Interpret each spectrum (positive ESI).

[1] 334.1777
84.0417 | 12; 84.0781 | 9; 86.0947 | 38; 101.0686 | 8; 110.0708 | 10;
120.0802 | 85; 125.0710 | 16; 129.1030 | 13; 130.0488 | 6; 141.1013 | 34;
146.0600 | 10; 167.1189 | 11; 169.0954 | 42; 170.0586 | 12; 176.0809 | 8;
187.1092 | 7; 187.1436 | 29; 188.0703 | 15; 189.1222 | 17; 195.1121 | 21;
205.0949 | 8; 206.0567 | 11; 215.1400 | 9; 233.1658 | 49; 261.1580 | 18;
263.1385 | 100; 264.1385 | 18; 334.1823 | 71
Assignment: Fragments with one fitting formula: 141.1013 C7H13N2O+, 130.0488 C5H8NO3+, 120.0802 C8H10N+. Possible markers: 120.0802 (phenylalanine immonium). It comes off at 2.1 min.

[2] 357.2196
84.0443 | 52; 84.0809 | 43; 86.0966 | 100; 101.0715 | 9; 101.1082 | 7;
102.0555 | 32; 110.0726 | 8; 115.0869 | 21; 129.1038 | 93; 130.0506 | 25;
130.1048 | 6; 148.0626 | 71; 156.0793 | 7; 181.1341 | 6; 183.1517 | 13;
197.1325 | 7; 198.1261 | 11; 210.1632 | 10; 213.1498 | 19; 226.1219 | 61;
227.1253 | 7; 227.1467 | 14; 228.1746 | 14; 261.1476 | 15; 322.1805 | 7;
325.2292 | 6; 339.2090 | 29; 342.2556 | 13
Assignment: Mass differences fit C5H7NO3 to 228.1746. Fragments with one fitting formula: 86.0966 C5H12N+, 84.0809 C5H10N+, 84.0443 C4H6NO+. Possible markers: 86.0966 (leucine or isoleucine immonium), 84.0809 (lysine or pipecolate immonium), 84.0443 (glutamate or glutamine fragment). It comes off at 2.2 min.

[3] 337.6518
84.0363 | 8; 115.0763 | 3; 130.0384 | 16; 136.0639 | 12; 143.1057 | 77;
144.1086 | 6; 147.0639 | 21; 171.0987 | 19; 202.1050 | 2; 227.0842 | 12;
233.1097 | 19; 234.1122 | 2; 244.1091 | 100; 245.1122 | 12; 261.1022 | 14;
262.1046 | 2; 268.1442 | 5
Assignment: Fragments with one fitting formula: 130.0384 C7H4N3+. It comes off at 2.3 min.

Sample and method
Organism: Enterococcus faecium
Acquired on: maXis 4G
Medium: tryptic soy broth
Material: culture supernatant
Extract: solid-phase extraction, methanol eluate
Data set: AMG Bloom Attack
Tags: bacteria, cultures, bloom
MassIVE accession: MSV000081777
